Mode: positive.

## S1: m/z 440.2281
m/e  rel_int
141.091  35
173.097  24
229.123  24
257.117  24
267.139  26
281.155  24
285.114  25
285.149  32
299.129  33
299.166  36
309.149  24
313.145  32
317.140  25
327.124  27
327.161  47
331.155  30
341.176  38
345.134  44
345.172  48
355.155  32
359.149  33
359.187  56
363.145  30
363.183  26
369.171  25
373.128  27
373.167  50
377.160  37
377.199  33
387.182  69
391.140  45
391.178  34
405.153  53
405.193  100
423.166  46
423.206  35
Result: Ion C22H34NO8+, likely [M+NH4]+ of C22H30O8; structure open. It comes off at 6.7 min.

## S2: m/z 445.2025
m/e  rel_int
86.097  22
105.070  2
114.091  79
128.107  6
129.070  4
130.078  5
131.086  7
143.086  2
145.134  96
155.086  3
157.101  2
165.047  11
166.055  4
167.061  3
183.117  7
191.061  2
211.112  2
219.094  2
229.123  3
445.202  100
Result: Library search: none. Formula: undetermined. Fragments with one fitting formula: 145.134 C7H17N2O+, 131.086 C10H11+, 128.107 C7H14NO+, 114.091 C6H12NO+, 86.097 C5H12N+. Commonly read as 86.097 (leucine or isoleucine immonium), though other structures fit. It comes off at 6.8 min.

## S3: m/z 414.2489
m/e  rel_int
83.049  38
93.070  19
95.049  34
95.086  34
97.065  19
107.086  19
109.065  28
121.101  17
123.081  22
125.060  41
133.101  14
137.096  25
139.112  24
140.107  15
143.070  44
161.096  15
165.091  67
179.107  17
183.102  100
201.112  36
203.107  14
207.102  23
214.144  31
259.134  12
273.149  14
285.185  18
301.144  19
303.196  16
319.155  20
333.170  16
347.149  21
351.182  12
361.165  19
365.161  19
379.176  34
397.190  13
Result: Ion C21H36NO7+, likely [M+H]+ of C21H35NO7; structure open. It comes off at 6.8 min.

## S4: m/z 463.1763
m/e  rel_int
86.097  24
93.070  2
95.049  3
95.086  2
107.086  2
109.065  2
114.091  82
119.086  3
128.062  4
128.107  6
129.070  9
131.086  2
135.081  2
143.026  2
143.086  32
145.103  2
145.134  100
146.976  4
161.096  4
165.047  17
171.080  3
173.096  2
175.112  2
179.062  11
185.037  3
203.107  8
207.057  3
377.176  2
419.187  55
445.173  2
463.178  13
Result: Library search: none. Formula: undetermined. Losses from the precursor: CO2 to 419.187. Fragments with one fitting formula: 145.134 C7H17N2O+, 143.086 C11H11+, 129.070 C10H9+, 128.107 C7H14NO+, 114.091 C6H12NO+, 86.097 C5H12N+. Commonly read as 86.097 (leucine or isoleucine immonium), though other structures fit. It comes off at 6.6 min.

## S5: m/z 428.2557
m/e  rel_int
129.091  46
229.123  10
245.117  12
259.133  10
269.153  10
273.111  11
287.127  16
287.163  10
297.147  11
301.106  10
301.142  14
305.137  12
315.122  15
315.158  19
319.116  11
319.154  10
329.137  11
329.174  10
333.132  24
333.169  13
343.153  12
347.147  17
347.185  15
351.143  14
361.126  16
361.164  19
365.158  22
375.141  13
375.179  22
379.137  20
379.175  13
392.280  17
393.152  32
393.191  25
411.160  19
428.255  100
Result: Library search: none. Formula: undetermined. Losses from the precursor: HCl to 392.280. Fragments with one fitting formula: 129.091 C7H13O2+. It comes off at 6.5 min.

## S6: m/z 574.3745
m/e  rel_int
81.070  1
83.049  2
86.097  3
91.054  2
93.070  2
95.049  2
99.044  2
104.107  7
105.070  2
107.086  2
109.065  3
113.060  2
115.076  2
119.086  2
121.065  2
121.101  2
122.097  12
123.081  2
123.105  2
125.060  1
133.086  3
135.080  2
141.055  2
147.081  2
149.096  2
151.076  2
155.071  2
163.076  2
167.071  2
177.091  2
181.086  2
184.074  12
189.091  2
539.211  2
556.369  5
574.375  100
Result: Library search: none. Ranked ion formulas (unconfirmed): C33H52NO7+ (score 0.76, explains 90%). Fragments with one fitting formula: 133.086 C6H13O3+, 122.097 C8H12N+, 113.060 C6H9O2+, 109.065 C7H9O+, 104.107 C5H14NO+, 95.049 C6H7O+, 93.070 C7H9+, 86.097 C5H12N+. Commonly read as 133.086 (polyethylene glycol unit), 104.107 (choline), though other structures fit. It comes off at 6.8 min.

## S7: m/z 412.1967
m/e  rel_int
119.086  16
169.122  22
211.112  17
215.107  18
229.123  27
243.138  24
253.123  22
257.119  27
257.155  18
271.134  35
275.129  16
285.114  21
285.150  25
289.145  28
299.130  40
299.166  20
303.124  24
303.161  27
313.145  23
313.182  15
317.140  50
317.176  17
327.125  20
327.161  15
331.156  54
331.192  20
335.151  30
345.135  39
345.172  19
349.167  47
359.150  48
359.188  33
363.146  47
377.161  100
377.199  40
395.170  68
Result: Ion C20H30NO8+, likely [M+NH4]+ of C20H26O8; structure open. It comes off at 6.5 min.

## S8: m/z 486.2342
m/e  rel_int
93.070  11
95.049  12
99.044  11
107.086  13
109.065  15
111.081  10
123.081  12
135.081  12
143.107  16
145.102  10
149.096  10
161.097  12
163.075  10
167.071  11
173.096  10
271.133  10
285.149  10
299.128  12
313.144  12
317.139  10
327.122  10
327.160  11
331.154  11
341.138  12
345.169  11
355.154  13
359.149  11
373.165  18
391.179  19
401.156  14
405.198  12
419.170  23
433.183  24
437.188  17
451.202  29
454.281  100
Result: Ion C23H36NO10+, likely [M+NH4]+ of C23H32O10; structure open. It comes off at 6.8 min.

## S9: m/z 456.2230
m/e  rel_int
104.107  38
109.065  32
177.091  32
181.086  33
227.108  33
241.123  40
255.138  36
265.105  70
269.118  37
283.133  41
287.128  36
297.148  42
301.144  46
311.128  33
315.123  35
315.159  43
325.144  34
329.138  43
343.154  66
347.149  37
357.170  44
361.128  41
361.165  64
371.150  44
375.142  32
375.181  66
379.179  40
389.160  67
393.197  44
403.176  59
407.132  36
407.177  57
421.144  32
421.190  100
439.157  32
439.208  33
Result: Ion formula C22H34NO9+; adduct and structure open. A better scan would help confirm this. It comes off at 6.6 min.

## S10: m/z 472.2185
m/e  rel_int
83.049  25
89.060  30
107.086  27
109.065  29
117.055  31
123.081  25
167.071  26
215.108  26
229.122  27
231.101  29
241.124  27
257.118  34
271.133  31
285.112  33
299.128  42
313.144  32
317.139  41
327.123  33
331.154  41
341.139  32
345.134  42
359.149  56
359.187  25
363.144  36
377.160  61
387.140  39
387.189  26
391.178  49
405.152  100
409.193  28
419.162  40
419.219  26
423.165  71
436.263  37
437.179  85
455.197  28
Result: Ion formula C22H34NO10+; adduct and structure open. It comes off at 6.7 min.

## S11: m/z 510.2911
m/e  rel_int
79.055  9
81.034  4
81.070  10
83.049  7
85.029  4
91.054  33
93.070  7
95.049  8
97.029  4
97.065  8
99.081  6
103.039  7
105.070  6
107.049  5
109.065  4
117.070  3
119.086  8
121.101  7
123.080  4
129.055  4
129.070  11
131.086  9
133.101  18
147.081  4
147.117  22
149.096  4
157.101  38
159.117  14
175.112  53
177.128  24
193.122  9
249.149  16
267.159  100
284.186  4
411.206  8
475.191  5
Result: Best ion formula, uncertain: C23H44NO11+. It comes off at 6.7 min.

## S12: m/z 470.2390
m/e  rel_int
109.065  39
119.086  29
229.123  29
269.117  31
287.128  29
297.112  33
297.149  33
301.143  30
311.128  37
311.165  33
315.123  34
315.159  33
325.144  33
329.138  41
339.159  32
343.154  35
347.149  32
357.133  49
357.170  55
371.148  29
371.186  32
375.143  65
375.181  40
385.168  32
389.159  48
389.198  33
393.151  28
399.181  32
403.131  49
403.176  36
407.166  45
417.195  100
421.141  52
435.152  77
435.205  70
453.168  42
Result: Ion C23H36NO9+, likely [M+NH4]+ of C23H32O9; structure open. It comes off at 6.5 min.

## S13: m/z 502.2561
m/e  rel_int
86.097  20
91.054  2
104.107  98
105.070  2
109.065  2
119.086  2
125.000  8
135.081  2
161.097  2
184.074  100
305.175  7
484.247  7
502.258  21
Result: Probably PC 16:4, C24H40NO8P, as [M+H]+. It comes off at 6.9 min.

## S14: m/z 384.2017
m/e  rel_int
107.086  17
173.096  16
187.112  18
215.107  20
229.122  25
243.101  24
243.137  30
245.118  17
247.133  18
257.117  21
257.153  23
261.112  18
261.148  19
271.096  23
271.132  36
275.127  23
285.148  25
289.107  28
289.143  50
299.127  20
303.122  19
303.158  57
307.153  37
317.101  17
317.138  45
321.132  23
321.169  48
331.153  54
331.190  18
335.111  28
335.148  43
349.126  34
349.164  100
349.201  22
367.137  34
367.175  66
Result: Ion C19H30NO7+, likely [M+NH4]+ of C19H26O7; structure open. It comes off at 6.6 min.

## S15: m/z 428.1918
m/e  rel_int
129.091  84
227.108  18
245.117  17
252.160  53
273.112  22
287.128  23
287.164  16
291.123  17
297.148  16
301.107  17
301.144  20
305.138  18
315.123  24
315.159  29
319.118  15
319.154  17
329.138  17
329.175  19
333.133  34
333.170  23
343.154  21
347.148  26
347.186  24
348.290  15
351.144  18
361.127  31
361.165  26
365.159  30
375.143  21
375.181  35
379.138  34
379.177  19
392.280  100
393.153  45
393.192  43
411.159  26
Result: Ion formula C20H30NO9+; adduct and structure open. It comes off at 6.5 min.

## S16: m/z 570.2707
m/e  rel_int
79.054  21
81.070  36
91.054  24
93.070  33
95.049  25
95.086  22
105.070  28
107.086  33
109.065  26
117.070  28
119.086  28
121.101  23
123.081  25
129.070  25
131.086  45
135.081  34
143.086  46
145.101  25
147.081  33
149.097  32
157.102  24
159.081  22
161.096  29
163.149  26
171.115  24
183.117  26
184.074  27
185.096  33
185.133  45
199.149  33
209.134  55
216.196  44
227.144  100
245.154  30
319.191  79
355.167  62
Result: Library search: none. Ranked ion formulas (unconfirmed): C26H45NNaO9S+ (score 0.23, explains 100%). Fragments with one fitting formula: 149.097 C10H13O+, 143.086 C11H11+, 135.081 C9H11O+, 131.086 C10H11+, 117.070 C9H9+, 107.086 C8H11+, 93.070 C7H9+, 81.070 C6H9+. It comes off at 6.6 min.

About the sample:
Source given for the study: Ocean Environmental Samples
Mass spectrometer: Q Exactive
Method: Q Exactive
Title: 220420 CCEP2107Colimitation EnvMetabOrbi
